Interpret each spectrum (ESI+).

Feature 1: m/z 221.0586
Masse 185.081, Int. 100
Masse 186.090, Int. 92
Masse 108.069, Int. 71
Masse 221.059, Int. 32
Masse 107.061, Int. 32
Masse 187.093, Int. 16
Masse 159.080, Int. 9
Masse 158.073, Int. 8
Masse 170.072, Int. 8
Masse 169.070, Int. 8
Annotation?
C10H10ClN4+; most likely C10H9ClN4 as [M+H]+. No structure assigned. A better scan would help confirm this. RT = 0.5 min.
Assigned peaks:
107.061: C6H7N2+
158.073: C9H8N3+ (loss of CH2ClN)
170.072: C10H8N3+ (loss of H2ClN)
185.081: C10H9N4+ (loss of HCl)
221.059: precursor
Possible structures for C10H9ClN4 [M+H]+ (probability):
4-N-(6-chloropyridazin-3-yl)benzene-1,4-diamine, Nc1ccc(Nc2ccc(Cl)nn2)cc1 (26%)
4-N-(5-chloropyrimidin-2-yl)benzene-1,4-diamine, Nc1ccc(Nc2ncc(Cl)cn2)cc1 (4%)
Nc1ccc(Nc2nccc(Cl)n2)cc1 (in silico) (3%)
something else (67%)

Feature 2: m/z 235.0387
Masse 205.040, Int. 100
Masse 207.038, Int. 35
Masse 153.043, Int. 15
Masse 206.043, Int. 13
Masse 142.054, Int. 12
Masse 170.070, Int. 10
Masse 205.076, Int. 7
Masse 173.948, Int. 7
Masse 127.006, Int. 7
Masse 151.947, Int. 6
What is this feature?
Ion formula probably C10H8ClN4O+. RT = 3.0 min

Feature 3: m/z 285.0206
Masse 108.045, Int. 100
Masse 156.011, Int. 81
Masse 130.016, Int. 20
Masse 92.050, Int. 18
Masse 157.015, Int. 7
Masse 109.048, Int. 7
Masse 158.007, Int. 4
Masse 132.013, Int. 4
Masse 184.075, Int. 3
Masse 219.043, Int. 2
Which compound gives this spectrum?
Likely Sulfachloropyridazine, Nc1ccc(S(=O)(=O)Nc2ccc(Cl)nn2)cc1 (C10H9ClN4O2S, [M+H]+). RT = 3.6 min.
Assigned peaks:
92.050: C6H6N+ (piece *c1ccc(N)cc1)
108.045: C6H6NO+
130.016: C4H5ClN3+ (piece *Nc1ccc(Cl)nn1)
156.011: C6H6NO2S+ (piece *S(=O)(=O)c1ccc(N)cc1)
Possible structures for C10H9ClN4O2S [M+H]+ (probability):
Sulfachloropyridazine, Nc1ccc(S(=O)(=O)Nc2ccc(Cl)nn2)cc1 (90%)
Sulfaclozine, Nc1ccc(S(=O)(=O)Nc2cncc(Cl)n2)cc1 (4%)
something else (6%)

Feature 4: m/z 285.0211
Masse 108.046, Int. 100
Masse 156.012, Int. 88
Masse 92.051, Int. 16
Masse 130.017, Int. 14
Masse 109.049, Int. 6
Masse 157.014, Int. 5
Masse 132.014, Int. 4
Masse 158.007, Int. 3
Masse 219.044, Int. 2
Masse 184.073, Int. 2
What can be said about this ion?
Likely Sulfachloropyridazine, Nc1ccc(S(=O)(=O)Nc2ccc(Cl)nn2)cc1 (C10H9ClN4O2S, [M+H]+). RT = 3.7 min.
Assigned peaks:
92.051: C6H6N+ (piece *c1ccc(N)cc1)
108.046: C6H6NO+
130.017: C4H5ClN3+ (piece *Nc1ccc(Cl)nn1)
156.012: C6H6NO2S+ (piece *S(=O)(=O)c1ccc(N)cc1)
Possible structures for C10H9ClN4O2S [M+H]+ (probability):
Sulfachloropyridazine, Nc1ccc(S(=O)(=O)Nc2ccc(Cl)nn2)cc1 (84%)
Sulfaclozine, Nc1ccc(S(=O)(=O)Nc2cncc(Cl)n2)cc1 (6%)
something else (10%)

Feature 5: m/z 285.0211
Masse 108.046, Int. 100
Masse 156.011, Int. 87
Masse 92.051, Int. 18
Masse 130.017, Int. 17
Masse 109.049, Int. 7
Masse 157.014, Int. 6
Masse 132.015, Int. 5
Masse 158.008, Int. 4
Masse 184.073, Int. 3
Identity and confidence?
Likely Sulfachloropyridazine, Nc1ccc(S(=O)(=O)Nc2ccc(Cl)nn2)cc1 (C10H9ClN4O2S, [M+H]+). Class: Benzene and substituted derivatives. RT = 3.7 min.
Assigned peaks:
92.051: C6H6N+ (piece *c1ccc(N)cc1)
108.046: C6H6NO+
130.017: C4H5ClN3+ (piece *Nc1ccc(Cl)nn1)
156.011: C6H6NO2S+ (piece *S(=O)(=O)c1ccc(N)cc1)
Possible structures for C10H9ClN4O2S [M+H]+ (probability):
Sulfachloropyridazine, Nc1ccc(S(=O)(=O)Nc2ccc(Cl)nn2)cc1 (84%)
Sulfaclozine, Nc1ccc(S(=O)(=O)Nc2cncc(Cl)n2)cc1 (6%)
something else (10%)

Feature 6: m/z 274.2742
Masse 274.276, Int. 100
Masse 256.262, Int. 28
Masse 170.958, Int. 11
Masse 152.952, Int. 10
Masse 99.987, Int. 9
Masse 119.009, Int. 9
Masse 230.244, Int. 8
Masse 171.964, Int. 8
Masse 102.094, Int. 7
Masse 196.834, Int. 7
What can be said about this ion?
Ion formula probably C16H36NO2+. RT = 7.0 min

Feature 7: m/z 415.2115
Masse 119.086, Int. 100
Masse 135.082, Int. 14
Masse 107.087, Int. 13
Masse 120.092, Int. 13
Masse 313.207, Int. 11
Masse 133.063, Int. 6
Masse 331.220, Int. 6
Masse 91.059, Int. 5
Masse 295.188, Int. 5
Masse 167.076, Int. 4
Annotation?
C24H31O6+; most likely C24H30O6 as [M+H]+. No structure assigned. RT = 8.1 min.
Assigned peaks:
107.087: C8H11+
119.086: C9H11+
135.082: C9H11O+
295.188: C17H27O4+

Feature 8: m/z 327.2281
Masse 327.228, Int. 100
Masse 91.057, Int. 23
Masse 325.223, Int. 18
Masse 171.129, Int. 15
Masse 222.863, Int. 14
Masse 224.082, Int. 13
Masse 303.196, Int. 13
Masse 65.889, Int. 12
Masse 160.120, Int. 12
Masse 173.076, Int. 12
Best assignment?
Ion formula probably C20H32NaO2+. A better scan would help confirm this. Some main peaks are unassigned, so the spectrum may be mixed. RT = 11.5 min

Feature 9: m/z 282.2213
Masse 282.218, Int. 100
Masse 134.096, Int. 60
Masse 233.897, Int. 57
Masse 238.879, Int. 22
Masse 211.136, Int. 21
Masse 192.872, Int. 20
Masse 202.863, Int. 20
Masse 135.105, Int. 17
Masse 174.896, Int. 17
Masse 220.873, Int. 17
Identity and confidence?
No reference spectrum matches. No confident formula. RT = 12.3 min

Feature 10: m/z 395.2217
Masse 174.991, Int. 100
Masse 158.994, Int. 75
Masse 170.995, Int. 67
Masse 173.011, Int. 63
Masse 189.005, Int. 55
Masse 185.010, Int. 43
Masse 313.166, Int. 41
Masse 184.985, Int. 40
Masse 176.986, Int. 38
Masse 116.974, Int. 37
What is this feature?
Likely metal adduct ion. A better scan would help confirm this. RT = 12.5 min

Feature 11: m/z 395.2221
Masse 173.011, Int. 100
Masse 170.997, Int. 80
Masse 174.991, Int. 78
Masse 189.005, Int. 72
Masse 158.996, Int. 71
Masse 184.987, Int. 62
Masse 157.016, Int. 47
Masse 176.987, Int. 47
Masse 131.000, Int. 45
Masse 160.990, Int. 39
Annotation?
Likely metal adduct ion. A better scan would help confirm this. RT = 12.5 min

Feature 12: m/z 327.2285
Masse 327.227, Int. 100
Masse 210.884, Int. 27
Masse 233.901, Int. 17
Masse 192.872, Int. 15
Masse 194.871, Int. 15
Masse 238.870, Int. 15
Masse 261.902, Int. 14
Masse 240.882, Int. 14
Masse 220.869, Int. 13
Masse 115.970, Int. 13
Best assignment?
Ion formula probably C20H32NaO2+. This ion alone may not settle the call. Some main peaks are unassigned, so the spectrum may be mixed. RT = 12.6 min

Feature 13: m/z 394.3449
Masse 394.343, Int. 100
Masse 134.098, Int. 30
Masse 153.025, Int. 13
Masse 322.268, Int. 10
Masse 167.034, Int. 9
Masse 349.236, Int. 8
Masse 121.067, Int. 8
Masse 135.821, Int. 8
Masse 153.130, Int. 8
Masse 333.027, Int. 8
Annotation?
Ion formula probably C28H44N+. A better scan would help confirm this. RT = 13.2 min

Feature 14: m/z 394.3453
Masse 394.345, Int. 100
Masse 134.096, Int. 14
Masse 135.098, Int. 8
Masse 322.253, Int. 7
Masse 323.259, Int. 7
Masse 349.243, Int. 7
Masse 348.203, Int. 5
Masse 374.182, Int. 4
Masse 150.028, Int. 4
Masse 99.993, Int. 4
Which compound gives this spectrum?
Ion formula probably C28H44N+. A better scan would help confirm this. RT = 13.3 min

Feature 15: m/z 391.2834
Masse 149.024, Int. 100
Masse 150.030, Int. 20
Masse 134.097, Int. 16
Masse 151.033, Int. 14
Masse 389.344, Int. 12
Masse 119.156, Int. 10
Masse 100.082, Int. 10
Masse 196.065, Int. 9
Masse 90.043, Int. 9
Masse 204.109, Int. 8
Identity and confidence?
Ion formula probably C24H39O4+. RT = 13.6 min.
Assigned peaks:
149.024: C8H5O3+

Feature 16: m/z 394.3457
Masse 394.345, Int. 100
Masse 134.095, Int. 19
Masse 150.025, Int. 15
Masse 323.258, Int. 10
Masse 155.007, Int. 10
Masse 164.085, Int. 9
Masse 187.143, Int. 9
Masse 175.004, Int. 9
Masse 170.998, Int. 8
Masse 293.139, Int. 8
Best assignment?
Ion formula probably C28H44N+. A better scan would help confirm this. RT = 13.8 min

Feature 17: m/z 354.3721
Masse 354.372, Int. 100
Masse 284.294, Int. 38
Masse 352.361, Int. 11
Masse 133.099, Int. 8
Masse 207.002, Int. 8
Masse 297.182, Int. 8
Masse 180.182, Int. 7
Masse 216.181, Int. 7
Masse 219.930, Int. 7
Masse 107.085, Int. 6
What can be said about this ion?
Ion formula probably C23H48NO+. RT = 13.9 min

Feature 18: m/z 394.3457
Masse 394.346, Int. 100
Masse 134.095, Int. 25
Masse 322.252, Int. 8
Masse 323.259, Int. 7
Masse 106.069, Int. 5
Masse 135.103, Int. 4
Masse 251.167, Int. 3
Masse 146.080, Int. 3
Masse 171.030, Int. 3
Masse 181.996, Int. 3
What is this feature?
C28H44N+; most likely C28H43N as [M+H]+. No structure assigned. Class: Benzene and substituted derivatives. RT = 13.9 min.
Assigned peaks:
134.095: C9H12N+
322.252: C23H32N+ (loss of C5H12)
394.346: precursor
Possible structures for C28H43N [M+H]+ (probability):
DODPA, CC(C)(C)CC(C)(C)c1ccc(Nc2ccc(C(C)(C)CC(C)(C)C)cc2)cc1 (30%)
CCC(C)CC(C)(C)c1ccc(Nc2ccc(C(C)(C)CC(C)(C)C)cc2)cc1 (5%)
something else (65%)

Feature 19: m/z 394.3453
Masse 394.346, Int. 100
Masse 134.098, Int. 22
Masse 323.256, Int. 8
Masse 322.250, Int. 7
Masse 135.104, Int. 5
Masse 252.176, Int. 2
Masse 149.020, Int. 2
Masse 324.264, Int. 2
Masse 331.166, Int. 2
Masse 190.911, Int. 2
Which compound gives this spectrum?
Likely DODPA, CC(C)(C)CC(C)(C)c1ccc(Nc2ccc(C(C)(C)CC(C)(C)C)cc2)cc1 (C28H43N, [M+H]+). RT = 14.0 min.
Assigned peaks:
134.098: C9H12N+
252.176: C18H22N+
322.250: C23H32N+ (piece *C(C)(C)c1ccc(Nc2ccc(C(C)(C)CC(C)(C)C)cc2)cc1)
394.346: precursor
Possible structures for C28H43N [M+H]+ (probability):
DODPA, CC(C)(C)CC(C)(C)c1ccc(Nc2ccc(C(C)(C)CC(C)(C)C)cc2)cc1 (79%)
CCC(C)CC(C)(C)c1ccc(Nc2ccc(C(C)(C)CC(C)(C)C)cc2)cc1 (4%)
something else (17%)

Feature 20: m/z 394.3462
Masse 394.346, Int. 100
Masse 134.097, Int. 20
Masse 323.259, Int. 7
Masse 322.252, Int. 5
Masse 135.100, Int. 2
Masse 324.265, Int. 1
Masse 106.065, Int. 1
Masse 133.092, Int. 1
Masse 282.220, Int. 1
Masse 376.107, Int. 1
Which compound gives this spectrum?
Likely DODPA, CC(C)(C)CC(C)(C)c1ccc(Nc2ccc(C(C)(C)CC(C)(C)C)cc2)cc1 (C28H43N, [M+H]+). RT = 14.1 min.
Assigned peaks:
134.097: C9H12N+
322.252: C23H32N+ (piece *C(C)(C)c1ccc(Nc2ccc(C(C)(C)CC(C)(C)C)cc2)cc1)
394.346: precursor
Possible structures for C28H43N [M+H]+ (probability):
DODPA, CC(C)(C)CC(C)(C)c1ccc(Nc2ccc(C(C)(C)CC(C)(C)C)cc2)cc1 (71%)
CCCCCC(C)(C)c1ccc(Nc2ccc(C(C)(C)CCCCC)cc2)cc1 (12%)
CCC(C)(C)C(C)(C)c1ccc(Nc2ccc(C(C)(C)C(C)(C)CC)cc2)cc1 (4%)
something else (13%)

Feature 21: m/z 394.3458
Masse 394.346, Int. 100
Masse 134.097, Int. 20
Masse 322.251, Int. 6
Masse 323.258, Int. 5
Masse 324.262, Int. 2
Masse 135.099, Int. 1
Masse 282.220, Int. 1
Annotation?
Likely DODPA, CC(C)(C)CC(C)(C)c1ccc(Nc2ccc(C(C)(C)CC(C)(C)C)cc2)cc1 (C28H43N, [M+H]+). RT = 14.1 min.
Assigned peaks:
134.097: C9H12N+
282.220: C20H28N+ (piece *c1ccc(Nc2ccc(C(C)(C)CC(C)(C)C)cc2)cc1)
322.251: C23H32N+ (piece *C(C)(C)c1ccc(Nc2ccc(C(C)(C)CC(C)(C)C)cc2)cc1)
394.346: precursor
Possible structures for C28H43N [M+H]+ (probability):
DODPA, CC(C)(C)CC(C)(C)c1ccc(Nc2ccc(C(C)(C)CC(C)(C)C)cc2)cc1 (71%)
CCCCCC(C)(C)c1ccc(Nc2ccc(C(C)(C)CCCCC)cc2)cc1 (12%)
CCC(C)(C)C(C)(C)c1ccc(Nc2ccc(C(C)(C)C(C)(C)CC)cc2)cc1 (4%)
something else (13%)

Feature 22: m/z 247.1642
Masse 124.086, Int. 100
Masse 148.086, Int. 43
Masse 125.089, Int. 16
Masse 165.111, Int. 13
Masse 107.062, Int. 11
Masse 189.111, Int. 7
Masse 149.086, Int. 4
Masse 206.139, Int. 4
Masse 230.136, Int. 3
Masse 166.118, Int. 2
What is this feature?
Ion formula probably C12H19N6+. A better scan would help confirm this. RT = 16.2 min.
Assigned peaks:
124.086: C6H10N3+
148.086: C8H10N3+ (loss of C4H9N3)

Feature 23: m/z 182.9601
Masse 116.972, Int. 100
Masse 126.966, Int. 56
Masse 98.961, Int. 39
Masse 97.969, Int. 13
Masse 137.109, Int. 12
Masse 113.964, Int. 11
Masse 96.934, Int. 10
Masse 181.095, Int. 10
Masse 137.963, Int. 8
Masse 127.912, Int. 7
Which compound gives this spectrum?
Likely inorganic or metal-containing ion. A better scan would help confirm this. RT = 16.3 min

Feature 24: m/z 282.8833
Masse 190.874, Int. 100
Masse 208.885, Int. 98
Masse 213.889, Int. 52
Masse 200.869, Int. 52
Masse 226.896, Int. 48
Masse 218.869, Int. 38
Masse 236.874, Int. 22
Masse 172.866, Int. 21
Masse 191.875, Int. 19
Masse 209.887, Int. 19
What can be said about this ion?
Likely inorganic or metal-containing ion. RT = 16.5 min

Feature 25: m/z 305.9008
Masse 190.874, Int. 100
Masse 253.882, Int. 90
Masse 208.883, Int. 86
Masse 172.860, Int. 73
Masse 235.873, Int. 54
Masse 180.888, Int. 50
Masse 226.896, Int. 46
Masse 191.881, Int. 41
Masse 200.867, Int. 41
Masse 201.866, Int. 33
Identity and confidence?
Likely inorganic or metal-containing ion. RT = 16.5 min

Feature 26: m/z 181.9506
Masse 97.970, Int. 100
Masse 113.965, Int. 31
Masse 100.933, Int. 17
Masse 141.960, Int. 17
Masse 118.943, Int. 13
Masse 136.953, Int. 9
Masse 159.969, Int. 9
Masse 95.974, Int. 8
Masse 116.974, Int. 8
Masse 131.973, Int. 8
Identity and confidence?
Likely inorganic or metal-containing ion. RT = 16.5 min

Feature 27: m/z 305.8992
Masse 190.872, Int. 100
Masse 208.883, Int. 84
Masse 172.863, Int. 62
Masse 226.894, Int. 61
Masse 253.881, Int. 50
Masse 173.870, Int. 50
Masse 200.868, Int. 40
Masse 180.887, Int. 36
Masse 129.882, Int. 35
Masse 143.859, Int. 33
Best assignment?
Likely inorganic or metal-containing ion. A better scan would help confirm this. RT = 16.7 min

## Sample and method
Organism or sample type: Homo sapiens
Acquired on: maXis
Sample: blank or medium control
Study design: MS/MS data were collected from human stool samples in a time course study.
Method: maXis instrument, MS/MS
Material: stool
Dataset: Human Stool Study from Human Stool
Keywords: Human, Time Course, Stool
